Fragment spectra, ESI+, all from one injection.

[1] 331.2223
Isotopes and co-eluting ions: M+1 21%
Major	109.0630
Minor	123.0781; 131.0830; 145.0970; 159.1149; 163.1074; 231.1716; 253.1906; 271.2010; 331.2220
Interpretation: Ion C21H31O3+, likely [M+H]+ of C21H30O3; structure open. A better scan would help confirm this. (p = 0.81). It comes off at 6.1 min. CE 24.
Peaks: 109.0630 C7H9O+; 159.1149 C12H15+; 231.1716 C16H23O+; 331.2220 C21H31O3+ (precursor)
Possible structures for C21H30O3 [M+H]+ (probability): hydroxyprogesterone, CC(=O)C1(O)CCC2C3CCC4=CC(=O)CCC4(C)C3CCC21C 0.30; 16alpha-hydroxyprogesterone, CC(=O)C1C(O)CC2C3CCC4=CC(=O)CCC4(C)C3CCC21C 0.13; CC1CC2C(C(=O)CO)CCC2C2CCC3=CC(=O)CCC3(C)C12 0.06; CC(=O)C1CCC2(O)C3CCC4=CC(=O)CCC4(C)C3CCC12C 0.04; 12b-hydroxy-pregn-4-en-3,20-dione, CC(=O)C1CCC2C3CCC4=CC(=O)CCC4(C)C3CC(O)C12C 0.04; something else 0.43

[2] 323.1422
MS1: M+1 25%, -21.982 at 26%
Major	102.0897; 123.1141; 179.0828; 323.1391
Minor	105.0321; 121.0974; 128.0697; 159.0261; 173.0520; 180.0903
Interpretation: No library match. No formula scored well. Low-mass fragments fit 128.0697 C6H10NO2+. It comes off at 6.1 min. CE 23.

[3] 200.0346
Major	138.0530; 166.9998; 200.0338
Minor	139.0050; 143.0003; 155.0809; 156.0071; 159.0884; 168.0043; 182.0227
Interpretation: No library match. No formula scored well. It comes off at 6.1 min. CE 14.

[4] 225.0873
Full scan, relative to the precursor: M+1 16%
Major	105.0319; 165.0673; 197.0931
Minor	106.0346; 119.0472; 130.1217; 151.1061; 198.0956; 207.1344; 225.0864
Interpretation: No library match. No formula scored well. Mass differences fit CO to 197.0931, C2H4O2 to 165.0673. It comes off at 6.2 min. CE 16.

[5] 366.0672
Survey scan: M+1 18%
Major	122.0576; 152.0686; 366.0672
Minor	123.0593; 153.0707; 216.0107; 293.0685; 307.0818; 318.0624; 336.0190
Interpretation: Ion formula C16H14F2N3O3S+; adduct and structure open. It comes off at 6.2 min. CE 27.

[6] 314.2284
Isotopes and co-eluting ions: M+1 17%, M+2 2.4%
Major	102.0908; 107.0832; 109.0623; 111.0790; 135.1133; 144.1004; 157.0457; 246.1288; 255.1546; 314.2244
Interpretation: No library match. No formula scored well. Mass differences fit C3H9N to 255.1546. Low-mass fragments fit 102.0908 C5H12NO+. It comes off at 6.2 min. CE 23.

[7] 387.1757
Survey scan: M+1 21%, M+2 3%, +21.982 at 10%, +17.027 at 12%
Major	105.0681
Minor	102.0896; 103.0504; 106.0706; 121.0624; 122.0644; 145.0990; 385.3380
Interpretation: Tentatively Cc1ccc(C2OC3COC(c4ccc(C)cc4)OC3C(C(O)CO)O2)cc1 (C22H26O6, [M+H]+). A better scan would help confirm this. (p = 0.51). It comes off at 6.2 min. CE 29.
Peaks: 105.0681 C8H9+
Possible structures for C22H26O6 [M+H]+ (probability): Cc1ccc(C2OC3COC(c4ccc(C)cc4)OC3C(C(O)CO)O2)cc1 0.51; Cc1ccc(C2OCC(C(O)C(O)C3COC(c4ccc(C)cc4)O3)O2)cc1 0.03; something else 0.46

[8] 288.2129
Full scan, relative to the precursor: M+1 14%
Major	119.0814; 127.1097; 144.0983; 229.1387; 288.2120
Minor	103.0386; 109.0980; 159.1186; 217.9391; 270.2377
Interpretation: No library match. No formula scored well. Mass differences fit C3H9N to 229.1387. It comes off at 6.2 min. CE 21.

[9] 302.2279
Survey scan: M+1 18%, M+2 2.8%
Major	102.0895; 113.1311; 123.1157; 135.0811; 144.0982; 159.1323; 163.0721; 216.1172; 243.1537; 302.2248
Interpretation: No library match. No formula scored well. Mass differences fit C3H9N to 243.1537. It comes off at 6.2 min. CE 22.

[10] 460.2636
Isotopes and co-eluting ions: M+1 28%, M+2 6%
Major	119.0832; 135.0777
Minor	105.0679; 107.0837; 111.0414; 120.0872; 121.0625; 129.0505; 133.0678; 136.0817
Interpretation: Best ion formula, uncertain: C26H38NO6+. A better scan would help confirm this. Much of the strong signal is not assigned to this ion. It comes off at 6.2 min. CE 34.

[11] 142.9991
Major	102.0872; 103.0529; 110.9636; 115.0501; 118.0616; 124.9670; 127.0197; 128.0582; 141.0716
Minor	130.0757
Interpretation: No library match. No formula scored well. It comes off at 6.3 min. CE 9.

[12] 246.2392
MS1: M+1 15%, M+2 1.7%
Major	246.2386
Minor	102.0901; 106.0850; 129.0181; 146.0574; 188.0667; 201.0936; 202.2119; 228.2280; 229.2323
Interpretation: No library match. No formula scored well. Mass differences fit H2O to 228.2280. It comes off at 6.3 min. CE 17.

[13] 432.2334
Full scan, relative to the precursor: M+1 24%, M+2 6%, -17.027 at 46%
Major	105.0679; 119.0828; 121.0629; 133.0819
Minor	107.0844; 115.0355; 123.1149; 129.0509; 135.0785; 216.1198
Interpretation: Ion formula C24H34NO6+; adduct and structure open. A better scan would help confirm this. Much of the strong signal is not assigned to this ion. It comes off at 6.3 min. CE 32.

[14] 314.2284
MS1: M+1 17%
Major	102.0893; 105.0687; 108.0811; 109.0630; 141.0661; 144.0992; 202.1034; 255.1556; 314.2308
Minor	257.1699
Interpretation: Ion formula C17H32NO4+; adduct and structure open. A better scan would help confirm this. It comes off at 6.3 min. CE 23.

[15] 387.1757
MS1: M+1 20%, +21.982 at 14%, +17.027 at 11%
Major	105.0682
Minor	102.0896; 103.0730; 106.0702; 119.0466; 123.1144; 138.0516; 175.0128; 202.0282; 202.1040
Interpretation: Tentatively Cc1ccc(C2OC3COC(c4ccc(C)cc4)OC3C(C(O)CO)O2)cc1 or a related isomer (C22H26O6, [M+H]+). (p = 0.51). It comes off at 6.3 min. CE 29.
Peaks: 105.0682 C8H9+
Possible structures for C22H26O6 [M+H]+ (probability): Cc1ccc(C2OC3COC(c4ccc(C)cc4)OC3C(C(O)CO)O2)cc1 0.43; Cc1ccc(C2OCC(C(O)C(O)C3COC(c4ccc(C)cc4)O3)O2)cc1 0.04; something else 0.53

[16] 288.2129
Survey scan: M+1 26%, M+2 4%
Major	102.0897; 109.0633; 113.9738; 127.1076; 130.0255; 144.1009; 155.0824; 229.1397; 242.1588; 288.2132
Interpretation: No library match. No formula scored well. Mass differences fit C3H9N to 229.1397. It comes off at 6.4 min. CE 21.

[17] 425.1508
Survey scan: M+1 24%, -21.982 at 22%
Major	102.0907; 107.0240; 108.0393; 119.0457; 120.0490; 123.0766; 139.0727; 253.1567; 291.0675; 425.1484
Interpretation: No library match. No formula scored well. Low-mass fragments fit 102.0907 C5H12NO+. It comes off at 6.4 min. CE 32.

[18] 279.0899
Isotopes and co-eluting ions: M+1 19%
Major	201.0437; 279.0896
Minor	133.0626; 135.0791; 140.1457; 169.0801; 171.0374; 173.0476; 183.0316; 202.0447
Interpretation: Ion C18H16OP+, likely [M+H]+ of C18H15OP; structure open. Class: Benzene and substituted derivatives. A better scan would help confirm this. (p = 0.93). It comes off at 6.4 min. CE 20.
Peaks: 201.0437 C12H10OP+ loss of C6H6; 279.0896 C18H16OP+ (precursor)
Possible structures for C18H15OP [M+H]+ (probability): Triphenylphosphine oxide, O=P(c1ccccc1)(c1ccccc1)c1ccccc1 0.10; something else 0.90

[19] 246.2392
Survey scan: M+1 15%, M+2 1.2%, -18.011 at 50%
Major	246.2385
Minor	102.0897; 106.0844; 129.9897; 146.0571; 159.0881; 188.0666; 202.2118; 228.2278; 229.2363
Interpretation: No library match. No formula scored well. Mass differences fit H2O to 228.2278. It comes off at 6.4 min. CE 17.

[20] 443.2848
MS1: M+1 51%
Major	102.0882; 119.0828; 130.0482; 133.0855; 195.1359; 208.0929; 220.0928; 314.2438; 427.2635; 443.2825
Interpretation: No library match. No formula scored well. Mass differences fit C5H7NO3 to 314.2438. Low-mass fragments fit 133.0855 C6H13O3+, 130.0482 C5H8NO3+. Possible markers: 133.0855 (polyethylene glycol unit). It comes off at 6.5 min. CE 33.

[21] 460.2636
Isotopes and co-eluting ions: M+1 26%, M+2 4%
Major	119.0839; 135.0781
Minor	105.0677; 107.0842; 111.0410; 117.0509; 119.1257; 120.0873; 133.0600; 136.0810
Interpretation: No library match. No formula scored well. Low-mass fragments fit 119.0839 C9H11+, 107.0842 C8H11+. It comes off at 6.6 min. CE 34.

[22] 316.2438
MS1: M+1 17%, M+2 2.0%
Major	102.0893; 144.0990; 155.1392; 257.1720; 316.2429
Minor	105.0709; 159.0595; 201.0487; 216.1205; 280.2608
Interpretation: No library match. No formula scored well. It comes off at 6.6 min. CE 23.

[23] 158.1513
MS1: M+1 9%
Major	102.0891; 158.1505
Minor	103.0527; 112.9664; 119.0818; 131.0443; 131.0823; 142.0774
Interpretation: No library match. No formula scored well. Mass differences fit C4H8 to 102.0891. It comes off at 6.6 min. CE 10.

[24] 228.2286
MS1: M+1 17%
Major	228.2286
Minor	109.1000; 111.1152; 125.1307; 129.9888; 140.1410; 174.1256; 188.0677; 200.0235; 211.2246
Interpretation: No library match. No formula scored well. Low-mass fragments fit 125.1307 C9H17+, 111.1152 C8H15+. It comes off at 6.6 min. CE 16.

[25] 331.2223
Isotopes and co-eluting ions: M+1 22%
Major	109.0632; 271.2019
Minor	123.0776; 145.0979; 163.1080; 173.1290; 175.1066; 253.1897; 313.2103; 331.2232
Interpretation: Tentatively hydroxyprogesterone, CC(=O)C1(O)CCC2C3CCC4=CC(=O)CCC4(C)C3CCC21C or a related isomer (C21H30O3, [M+H]+). Class: Steroids and steroid derivatives. A better scan would help confirm this. (p = 0.69). It comes off at 6.6 min. CE 24.
Peaks: 109.0632 C7H9O+; 271.2019 C19H27O+ loss of C2H4O2; 331.2232 C21H31O3+ (precursor)
Possible structures for C21H30O3 [M+H]+ (probability): hydroxyprogesterone, CC(=O)C1(O)CCC2C3CCC4=CC(=O)CCC4(C)C3CCC21C 0.36; 16alpha-hydroxyprogesterone, CC(=O)C1C(O)CC2C3CCC4=CC(=O)CCC4(C)C3CCC21C 0.10; 21-hydroxyprogesterone64-85-7, CC12CCC(=O)C=C1CCC1C2CCC2(C)C(C(=O)CO)CCC12 0.07; CC12CCC(=O)C=C1CCC1C2CCC2(C)C1CCC21OC1(C)O 0.06; CC(=O)C1CCC2(O)C3CCC4=CC(=O)CCC4(C)C3CCC12C 0.05; something else 0.36

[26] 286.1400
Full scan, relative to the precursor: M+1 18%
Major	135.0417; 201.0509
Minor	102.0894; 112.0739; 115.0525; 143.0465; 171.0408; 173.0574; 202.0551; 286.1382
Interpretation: Ion formula C17H20NO3+; adduct and structure open. A better scan would help confirm this. Much of the strong signal is not assigned to this ion. It comes off at 6.6 min. CE 20.

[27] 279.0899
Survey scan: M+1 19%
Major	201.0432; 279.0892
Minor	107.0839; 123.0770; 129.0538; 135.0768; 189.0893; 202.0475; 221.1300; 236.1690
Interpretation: Tentatively Triphenylphosphine oxide, O=P(c1ccccc1)(c1ccccc1)c1ccccc1 (C18H15OP, [M+H]+). It comes off at 6.6 min. CE 20.

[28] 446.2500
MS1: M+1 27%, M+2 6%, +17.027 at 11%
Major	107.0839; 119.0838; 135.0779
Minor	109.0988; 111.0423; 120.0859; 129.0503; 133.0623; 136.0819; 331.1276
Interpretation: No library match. No formula scored well. Low-mass fragments fit 119.0838 C9H11+, 107.0839 C8H11+. It comes off at 6.7 min. CE 33.

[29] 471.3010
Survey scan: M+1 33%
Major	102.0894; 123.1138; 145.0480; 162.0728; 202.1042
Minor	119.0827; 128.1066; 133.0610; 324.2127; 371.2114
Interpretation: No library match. No formula scored well. Low-mass fragments fit 128.1066 C7H14NO+. It comes off at 6.7 min. CE 35.

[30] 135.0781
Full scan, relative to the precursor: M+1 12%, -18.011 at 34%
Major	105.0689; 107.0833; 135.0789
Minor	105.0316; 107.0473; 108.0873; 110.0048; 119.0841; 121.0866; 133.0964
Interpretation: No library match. No formula scored well. Mass differences fit CO to 107.0833, C2H4 to 107.0473. Low-mass fragments fit 119.0841 C9H11+, 105.0689 C8H9+. It comes off at 6.7 min. CE 8.

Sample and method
Species: Homo sapiens
Mass spectrometer: Agilent 6550 QTOF
Method: RPLC positive mode
Material: follicular fluid
This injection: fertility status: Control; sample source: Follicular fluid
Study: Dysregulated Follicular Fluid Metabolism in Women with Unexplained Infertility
